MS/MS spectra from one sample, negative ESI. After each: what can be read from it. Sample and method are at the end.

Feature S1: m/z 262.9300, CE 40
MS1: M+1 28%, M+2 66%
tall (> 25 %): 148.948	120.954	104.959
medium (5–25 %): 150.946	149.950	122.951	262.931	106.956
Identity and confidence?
Likely inorganic or metal-containing ion. (p = 0.80). Retention time: 215 s.

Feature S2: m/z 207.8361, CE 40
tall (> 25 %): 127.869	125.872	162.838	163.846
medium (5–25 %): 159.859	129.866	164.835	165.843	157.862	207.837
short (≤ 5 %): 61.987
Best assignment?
Likely inorganic or metal-containing ion. (p = 0.80). Retention time: 217 s.

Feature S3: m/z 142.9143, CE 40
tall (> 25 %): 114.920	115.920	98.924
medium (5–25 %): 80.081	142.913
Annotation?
Likely inorganic or metal-containing ion. (p = 0.80). Retention time: 216 s.

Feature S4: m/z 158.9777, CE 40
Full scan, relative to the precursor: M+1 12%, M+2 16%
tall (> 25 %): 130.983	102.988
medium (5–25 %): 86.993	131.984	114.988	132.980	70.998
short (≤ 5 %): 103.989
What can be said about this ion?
Neutral losses: CO to 130.983, CO2 to 114.988. No confident formula. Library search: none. Retention time: 216 s.

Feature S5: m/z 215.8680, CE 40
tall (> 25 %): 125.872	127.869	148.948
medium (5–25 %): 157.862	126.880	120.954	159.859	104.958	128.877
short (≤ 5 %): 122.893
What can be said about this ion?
Likely inorganic or metal-containing ion. (p = 0.80). Retention time: 215 s.

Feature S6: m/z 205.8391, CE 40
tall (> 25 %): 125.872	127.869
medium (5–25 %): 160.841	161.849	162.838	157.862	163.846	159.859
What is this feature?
Likely inorganic or metal-containing ion. (p = 0.80). Retention time: 216 s.

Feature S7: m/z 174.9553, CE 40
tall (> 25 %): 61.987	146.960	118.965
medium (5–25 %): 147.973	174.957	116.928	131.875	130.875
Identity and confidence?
Likely inorganic or metal-containing ion. (p = 0.80). Retention time: 216 s.

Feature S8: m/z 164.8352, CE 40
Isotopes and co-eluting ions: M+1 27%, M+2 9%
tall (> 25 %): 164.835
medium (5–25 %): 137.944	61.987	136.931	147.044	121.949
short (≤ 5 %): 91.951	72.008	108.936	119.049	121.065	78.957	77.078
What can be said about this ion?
Likely inorganic or metal-containing ion. (p = 0.80). Retention time: 216 s.

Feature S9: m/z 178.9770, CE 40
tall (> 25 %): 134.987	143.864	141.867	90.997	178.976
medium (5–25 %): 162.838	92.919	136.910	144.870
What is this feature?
Likely inorganic or metal-containing ion. (p = 0.80). Retention time: 216 s.

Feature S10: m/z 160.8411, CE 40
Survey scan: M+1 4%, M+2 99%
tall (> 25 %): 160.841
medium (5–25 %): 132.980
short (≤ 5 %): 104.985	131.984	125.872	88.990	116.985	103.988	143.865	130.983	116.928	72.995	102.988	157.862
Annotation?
Likely inorganic or metal-containing ion. (p = 0.80). Retention time: 216 s.

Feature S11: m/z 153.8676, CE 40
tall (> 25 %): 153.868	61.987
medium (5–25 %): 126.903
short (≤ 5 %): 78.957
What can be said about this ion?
Likely inorganic or metal-containing ion. (p = 0.80). Retention time: 216 s.

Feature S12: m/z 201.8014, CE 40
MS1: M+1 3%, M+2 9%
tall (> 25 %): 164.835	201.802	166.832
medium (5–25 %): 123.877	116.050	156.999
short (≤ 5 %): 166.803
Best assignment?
Likely inorganic or metal-containing ion. (p = 0.80). Retention time: 214 s.

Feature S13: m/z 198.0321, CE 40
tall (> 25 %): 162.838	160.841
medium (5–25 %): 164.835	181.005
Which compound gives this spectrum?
Likely inorganic or metal-containing ion. (p = 0.80) The spectrum may be mixed. Retention time: 215 s.

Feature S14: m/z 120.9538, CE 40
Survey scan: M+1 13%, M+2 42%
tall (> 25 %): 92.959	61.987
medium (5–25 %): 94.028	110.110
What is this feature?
Likely inorganic or metal-containing ion. (p = 0.80). Retention time: 216 s.

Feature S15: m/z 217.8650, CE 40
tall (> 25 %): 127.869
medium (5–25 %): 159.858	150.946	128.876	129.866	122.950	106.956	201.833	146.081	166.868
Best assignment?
Likely inorganic or metal-containing ion. (p = 0.80). Retention time: 215 s.

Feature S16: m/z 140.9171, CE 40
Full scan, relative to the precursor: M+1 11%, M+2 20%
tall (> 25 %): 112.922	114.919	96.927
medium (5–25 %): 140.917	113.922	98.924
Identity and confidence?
Likely inorganic or metal-containing ion. (p = 0.80). Retention time: 216 s.

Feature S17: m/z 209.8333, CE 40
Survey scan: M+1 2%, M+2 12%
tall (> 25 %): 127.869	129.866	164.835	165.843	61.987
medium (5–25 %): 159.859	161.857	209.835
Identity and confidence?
Likely inorganic or metal-containing ion. (p = 0.80). Retention time: 215 s.

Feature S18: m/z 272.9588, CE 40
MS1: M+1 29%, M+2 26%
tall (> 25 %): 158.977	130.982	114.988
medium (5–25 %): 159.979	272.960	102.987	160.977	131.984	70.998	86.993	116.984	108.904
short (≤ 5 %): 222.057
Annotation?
Likely inorganic or metal-containing ion. (p = 0.80). Retention time: 215 s.

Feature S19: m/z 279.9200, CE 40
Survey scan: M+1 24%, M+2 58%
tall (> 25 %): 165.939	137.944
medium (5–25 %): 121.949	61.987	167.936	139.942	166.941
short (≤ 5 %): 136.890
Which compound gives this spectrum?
Likely inorganic or metal-containing ion. (p = 0.80). Retention time: 217 s.

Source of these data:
Species: Homo sapiens
Acquired on: Thermo Q Exactive HF-X Orbitrap
Run details: strain: SNU-668 Erastin-resistant; method: negative ion mode; material: gastric cancer cells; genotype: non-targeting control shRNA; treatment: Control
Data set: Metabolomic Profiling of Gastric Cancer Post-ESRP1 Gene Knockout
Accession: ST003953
